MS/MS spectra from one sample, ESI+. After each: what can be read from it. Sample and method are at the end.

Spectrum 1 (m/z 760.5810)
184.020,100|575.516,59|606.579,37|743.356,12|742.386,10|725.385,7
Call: Tentative composition C42H83NO8P+. RT 593 s.

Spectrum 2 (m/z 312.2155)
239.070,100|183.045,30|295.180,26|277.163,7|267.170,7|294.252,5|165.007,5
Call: Ion formula C17H30NO4+; adduct and structure open. A better scan would help confirm this. Some main peaks are unassigned, so the spectrum may be mixed. RT 618 s.

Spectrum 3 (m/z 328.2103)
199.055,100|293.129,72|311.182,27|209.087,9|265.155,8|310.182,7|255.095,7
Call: Tentative composition C17H30NO5+. A better scan would help confirm this. Some main peaks are unassigned, so the spectrum may be mixed. RT 605 s.

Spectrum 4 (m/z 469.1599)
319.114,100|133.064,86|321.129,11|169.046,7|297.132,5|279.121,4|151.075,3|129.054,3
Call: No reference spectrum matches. Formula candidates: C27H26NaO6+, score 0.31. RT 610 s.

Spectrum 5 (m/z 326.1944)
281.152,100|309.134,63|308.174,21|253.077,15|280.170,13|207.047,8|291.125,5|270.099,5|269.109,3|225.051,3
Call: Ion formula C17H28NO5+; adduct and structure open. A better scan would help confirm this. Some main peaks are unassigned, so the spectrum may be mixed. RT 590 s.

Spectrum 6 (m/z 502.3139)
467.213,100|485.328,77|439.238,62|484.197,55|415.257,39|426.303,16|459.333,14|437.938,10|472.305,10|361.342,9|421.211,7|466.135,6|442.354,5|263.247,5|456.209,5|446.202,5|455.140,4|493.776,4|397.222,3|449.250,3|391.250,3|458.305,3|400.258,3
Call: Ion formula C29H44NO6+; adduct and structure open. A better scan would help confirm this. Some main peaks are unassigned, so the spectrum may be mixed. RT 598 s.

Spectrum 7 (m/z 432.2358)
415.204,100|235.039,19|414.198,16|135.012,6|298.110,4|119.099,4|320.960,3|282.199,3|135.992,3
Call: Tentative composition C24H34NO6+. A better scan would help confirm this. RT 598 s.

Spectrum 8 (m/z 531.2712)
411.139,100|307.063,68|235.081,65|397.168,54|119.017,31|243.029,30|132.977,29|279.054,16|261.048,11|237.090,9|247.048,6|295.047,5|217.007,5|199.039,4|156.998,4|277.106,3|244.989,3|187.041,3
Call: Tentative composition C33H39O6+. This ion alone may not settle the call. Some main peaks are unassigned, so the spectrum may be mixed. RT 635 s.

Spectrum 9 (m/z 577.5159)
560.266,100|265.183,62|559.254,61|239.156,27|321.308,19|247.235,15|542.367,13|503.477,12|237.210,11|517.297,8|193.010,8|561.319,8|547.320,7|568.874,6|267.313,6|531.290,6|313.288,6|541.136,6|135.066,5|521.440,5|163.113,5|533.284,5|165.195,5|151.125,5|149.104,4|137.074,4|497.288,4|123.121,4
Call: Ion formula C37H69O4+; adduct and structure open. A better scan would help confirm this. Some main peaks are unassigned, so the spectrum may be mixed. RT 632 s.

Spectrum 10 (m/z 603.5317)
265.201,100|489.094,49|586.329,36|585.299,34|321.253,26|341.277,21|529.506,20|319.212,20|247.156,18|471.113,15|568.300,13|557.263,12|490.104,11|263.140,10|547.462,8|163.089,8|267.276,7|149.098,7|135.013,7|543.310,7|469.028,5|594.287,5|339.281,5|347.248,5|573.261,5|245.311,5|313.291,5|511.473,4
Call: Tentative composition C39H71O4+. Some main peaks are unassigned, so the spectrum may be mixed. RT 622 s.

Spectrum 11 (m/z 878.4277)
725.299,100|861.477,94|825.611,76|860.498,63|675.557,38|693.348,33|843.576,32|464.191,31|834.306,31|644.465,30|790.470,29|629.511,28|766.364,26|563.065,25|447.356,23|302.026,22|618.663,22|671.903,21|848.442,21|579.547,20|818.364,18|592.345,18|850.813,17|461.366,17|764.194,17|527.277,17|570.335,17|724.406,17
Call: Tentative composition C48H64NO14+. This ion alone may not settle the call. Some main peaks are unassigned, so the spectrum may be mixed. RT 602 s.

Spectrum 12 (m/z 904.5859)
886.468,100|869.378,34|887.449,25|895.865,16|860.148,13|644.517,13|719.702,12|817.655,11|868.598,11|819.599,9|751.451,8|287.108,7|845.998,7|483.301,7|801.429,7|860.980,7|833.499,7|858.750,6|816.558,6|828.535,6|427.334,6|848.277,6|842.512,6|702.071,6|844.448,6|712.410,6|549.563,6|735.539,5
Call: Tentative composition C47H87NO13P+. Some main peaks are unassigned, so the spectrum may be mixed. RT 621 s.

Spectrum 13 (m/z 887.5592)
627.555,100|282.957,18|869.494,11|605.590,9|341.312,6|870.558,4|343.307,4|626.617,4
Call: Likely the lipid PI 38:4 (C47H83O13P, [M+H]+). A better scan would help confirm this. RT 628 s.
Peaks:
  627.555 C38H75O6+

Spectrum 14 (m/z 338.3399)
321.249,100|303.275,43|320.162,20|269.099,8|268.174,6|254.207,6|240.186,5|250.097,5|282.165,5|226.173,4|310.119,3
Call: Ion formula C22H44NO+; adduct and structure open. A better scan would help confirm this. Some main peaks are unassigned, so the spectrum may be mixed. RT 595 s.

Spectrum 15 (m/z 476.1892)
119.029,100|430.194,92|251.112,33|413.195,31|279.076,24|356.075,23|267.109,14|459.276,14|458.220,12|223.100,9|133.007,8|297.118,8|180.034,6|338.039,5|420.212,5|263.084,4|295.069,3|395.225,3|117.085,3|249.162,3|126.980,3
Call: Tentative composition C24H30NO9+. A better scan would help confirm this. RT 624 s.

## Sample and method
Organism or sample type: Homo sapiens
Mass spectrometer: LTQ Orbitrap Velos
Preparation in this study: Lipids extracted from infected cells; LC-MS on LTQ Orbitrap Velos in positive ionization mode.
Sample metadata: dose: MOI 5; treatment: icSARS-CoV infection; time: 48 h post-infection; material: cells; method: lipidomics, positive ionization, LTQ Orbitrap Velos; strain: 2B4
Dataset: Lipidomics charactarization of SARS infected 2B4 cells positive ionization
Keywords: proteomics
